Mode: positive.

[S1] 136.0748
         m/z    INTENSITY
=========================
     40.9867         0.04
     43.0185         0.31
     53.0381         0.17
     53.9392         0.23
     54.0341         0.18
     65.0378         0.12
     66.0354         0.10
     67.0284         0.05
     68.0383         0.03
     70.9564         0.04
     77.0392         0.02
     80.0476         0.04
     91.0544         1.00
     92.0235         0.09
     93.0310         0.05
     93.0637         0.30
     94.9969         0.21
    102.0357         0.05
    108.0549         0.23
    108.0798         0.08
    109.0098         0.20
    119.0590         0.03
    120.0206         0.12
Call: Fragments with one fitting formula: 91.0544 C7H7+, 54.0341 C3H4N+, 53.0381 C4H5+.

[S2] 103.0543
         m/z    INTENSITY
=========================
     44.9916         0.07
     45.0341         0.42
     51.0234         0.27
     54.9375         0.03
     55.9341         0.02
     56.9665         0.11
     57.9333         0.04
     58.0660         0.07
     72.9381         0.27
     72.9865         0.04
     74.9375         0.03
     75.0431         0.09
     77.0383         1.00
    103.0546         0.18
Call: Ion formula probably C8H7+. This spectrum alone may not be enough to confirm it. Estimated probability 0.67.
Peak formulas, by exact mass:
  103.0546 = precursor
  77.0383 = C6H5+
  51.0234 = C4H3+

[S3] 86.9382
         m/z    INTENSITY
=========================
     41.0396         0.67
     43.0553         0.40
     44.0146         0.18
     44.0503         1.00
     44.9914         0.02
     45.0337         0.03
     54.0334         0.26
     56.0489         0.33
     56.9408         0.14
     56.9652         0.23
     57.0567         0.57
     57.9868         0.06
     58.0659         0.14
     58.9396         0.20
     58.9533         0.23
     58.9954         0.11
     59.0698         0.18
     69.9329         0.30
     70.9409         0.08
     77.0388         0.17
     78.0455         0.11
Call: Unassigned.

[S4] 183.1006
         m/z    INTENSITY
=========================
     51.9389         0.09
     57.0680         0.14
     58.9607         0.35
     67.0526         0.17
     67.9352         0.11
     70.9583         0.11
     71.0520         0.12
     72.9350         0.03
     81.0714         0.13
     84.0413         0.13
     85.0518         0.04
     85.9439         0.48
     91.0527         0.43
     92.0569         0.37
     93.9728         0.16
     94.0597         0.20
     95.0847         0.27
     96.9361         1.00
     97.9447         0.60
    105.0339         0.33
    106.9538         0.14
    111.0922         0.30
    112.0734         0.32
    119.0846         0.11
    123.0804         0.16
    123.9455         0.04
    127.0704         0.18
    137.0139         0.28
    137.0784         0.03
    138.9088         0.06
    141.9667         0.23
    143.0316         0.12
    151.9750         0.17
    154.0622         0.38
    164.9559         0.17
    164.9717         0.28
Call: Mass differences fit C2H4O2 to 123.0804, CH2O2 + H2O to 119.0846. Fragments with one fitting formula: 123.0804 C8H11O+.

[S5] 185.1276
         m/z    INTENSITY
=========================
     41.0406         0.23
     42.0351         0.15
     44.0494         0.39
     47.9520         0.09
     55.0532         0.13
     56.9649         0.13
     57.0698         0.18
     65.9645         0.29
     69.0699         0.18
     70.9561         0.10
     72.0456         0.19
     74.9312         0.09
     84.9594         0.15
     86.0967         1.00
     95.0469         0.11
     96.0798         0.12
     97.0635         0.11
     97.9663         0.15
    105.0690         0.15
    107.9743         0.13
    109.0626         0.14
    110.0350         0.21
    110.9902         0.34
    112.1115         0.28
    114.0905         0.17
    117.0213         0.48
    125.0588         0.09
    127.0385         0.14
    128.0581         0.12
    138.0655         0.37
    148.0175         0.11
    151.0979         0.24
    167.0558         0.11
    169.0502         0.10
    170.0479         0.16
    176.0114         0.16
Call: Fragments with one fitting formula: 112.1115 C7H14N+, 86.0967 C5H12N+, 69.0699 C5H9+, 57.0698 C4H9+, 44.0494 C2H6N+.

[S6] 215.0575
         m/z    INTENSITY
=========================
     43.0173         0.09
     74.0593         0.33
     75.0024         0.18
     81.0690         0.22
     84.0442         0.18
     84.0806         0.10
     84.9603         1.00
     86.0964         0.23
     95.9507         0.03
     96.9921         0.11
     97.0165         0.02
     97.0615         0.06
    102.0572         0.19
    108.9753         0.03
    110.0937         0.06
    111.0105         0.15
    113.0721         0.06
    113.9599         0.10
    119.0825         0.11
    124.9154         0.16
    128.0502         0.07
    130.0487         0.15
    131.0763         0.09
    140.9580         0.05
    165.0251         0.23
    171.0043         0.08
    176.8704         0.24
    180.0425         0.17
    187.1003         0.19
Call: Fragments with one fitting formula: 84.0806 C5H10N+, 84.0442 C4H6NO+.

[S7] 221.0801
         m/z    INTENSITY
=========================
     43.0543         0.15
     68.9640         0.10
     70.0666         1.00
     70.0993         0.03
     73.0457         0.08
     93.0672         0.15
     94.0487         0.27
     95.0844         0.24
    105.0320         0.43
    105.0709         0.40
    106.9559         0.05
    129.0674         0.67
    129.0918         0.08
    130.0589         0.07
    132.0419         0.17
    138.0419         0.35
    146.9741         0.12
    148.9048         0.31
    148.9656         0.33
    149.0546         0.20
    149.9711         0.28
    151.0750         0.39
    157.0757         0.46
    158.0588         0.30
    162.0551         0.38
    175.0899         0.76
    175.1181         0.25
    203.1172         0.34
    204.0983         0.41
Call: Fragments with one fitting formula: 157.0757 C10H9N2+, 43.0543 C3H7+.

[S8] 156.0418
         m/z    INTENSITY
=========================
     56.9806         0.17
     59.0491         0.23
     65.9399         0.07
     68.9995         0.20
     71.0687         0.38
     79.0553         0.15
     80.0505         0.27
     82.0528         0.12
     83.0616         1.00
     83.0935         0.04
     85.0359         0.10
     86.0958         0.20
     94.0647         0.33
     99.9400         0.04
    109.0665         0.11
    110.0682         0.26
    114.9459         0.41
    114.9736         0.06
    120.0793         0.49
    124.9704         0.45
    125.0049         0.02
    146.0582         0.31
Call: Fragments with one fitting formula: 59.0491 C3H7O+.

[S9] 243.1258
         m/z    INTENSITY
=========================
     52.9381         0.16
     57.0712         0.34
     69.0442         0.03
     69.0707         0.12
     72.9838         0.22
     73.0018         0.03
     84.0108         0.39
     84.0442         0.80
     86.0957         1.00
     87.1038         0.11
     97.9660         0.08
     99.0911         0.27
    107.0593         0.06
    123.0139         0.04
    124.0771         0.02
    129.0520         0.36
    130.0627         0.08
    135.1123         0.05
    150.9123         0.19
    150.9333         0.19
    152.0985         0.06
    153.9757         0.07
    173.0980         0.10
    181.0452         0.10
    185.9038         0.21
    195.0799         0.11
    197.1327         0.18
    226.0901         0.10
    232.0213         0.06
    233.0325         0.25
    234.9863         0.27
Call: Fragments with one fitting formula: 99.0911 C5H11N2+, 84.0442 C4H6NO+.

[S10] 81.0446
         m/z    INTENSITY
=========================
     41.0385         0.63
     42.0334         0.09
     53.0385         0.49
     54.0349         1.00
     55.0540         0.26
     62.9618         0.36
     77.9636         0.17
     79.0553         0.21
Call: Ion formula probably C4H5N2+.

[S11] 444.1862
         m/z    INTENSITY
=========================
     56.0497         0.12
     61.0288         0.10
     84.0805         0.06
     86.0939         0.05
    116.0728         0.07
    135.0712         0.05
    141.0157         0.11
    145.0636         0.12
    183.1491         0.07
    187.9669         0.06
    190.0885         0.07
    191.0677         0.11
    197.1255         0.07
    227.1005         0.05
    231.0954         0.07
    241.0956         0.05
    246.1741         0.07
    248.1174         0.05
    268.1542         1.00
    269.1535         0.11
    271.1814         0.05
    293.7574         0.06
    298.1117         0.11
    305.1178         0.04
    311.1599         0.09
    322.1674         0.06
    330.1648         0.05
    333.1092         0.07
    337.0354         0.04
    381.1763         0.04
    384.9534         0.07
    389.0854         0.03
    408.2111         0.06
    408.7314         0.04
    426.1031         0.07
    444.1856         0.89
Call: Mass differences fit C6H8O6 to 268.1542. Fragments with one fitting formula: 84.0805 C5H10N+, 61.0288 C2H5O2+, 56.0497 C3H6N+.

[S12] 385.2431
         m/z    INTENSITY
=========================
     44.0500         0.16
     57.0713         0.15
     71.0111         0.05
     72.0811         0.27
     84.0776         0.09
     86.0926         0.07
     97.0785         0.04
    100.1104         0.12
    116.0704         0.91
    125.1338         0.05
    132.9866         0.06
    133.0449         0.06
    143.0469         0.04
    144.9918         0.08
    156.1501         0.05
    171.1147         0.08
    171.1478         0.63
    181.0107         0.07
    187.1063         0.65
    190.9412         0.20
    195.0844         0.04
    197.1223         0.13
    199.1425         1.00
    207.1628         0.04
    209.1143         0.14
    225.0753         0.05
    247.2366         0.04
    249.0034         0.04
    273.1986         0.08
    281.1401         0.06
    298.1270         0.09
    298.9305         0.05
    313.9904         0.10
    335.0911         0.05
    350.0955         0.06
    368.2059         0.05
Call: Fragments with one fitting formula: 116.0704 C5H10NO2+, 72.0811 C4H10N+.

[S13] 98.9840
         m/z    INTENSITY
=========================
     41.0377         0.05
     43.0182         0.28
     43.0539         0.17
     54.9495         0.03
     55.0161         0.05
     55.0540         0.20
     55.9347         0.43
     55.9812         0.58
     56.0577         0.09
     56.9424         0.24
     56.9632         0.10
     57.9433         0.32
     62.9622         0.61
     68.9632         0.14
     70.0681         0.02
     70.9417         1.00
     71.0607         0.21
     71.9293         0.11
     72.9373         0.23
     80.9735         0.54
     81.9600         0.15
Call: Reads as inorganic or metal-containing ion. Estimated probability 0.80.

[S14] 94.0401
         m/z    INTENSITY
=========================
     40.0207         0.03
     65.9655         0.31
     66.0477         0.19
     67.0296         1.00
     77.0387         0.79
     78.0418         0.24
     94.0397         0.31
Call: Ion formula probably C4H4N3+. This spectrum alone may not be enough to confirm it.

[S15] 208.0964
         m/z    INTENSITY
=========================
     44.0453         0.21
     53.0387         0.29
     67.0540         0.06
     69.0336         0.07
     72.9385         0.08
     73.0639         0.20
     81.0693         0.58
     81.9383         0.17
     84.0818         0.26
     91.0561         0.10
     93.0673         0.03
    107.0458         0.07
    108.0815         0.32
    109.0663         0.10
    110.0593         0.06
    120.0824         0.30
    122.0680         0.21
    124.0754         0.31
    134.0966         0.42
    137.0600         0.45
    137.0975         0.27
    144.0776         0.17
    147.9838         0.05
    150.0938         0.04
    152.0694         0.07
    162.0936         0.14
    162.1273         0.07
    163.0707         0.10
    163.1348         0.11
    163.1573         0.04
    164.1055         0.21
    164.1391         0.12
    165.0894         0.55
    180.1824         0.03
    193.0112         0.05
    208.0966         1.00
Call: Ion formula probably C11H14NO3+.

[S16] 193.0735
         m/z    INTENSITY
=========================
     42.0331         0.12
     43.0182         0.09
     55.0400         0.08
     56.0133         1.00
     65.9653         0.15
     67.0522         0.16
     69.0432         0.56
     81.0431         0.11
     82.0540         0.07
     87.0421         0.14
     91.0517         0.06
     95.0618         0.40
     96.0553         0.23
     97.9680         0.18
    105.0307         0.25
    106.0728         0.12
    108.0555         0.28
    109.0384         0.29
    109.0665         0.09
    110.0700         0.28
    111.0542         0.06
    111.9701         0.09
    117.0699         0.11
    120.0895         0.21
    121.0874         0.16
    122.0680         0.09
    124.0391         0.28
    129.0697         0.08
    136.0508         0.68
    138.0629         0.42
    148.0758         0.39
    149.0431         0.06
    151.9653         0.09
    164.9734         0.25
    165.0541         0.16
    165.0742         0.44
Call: Fragments with one fitting formula: 129.0697 C10H9+, 124.0391 C6H6NO2+, 117.0699 C9H9+, 108.0555 C5H6N3+, 96.0553 C4H6N3+, 56.0133 C2H2NO+, 43.0182 C2H3O+.

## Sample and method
Organism or sample type: Homo sapiens
Instrument: 6545 Q-TOF LC/MS
Dataset: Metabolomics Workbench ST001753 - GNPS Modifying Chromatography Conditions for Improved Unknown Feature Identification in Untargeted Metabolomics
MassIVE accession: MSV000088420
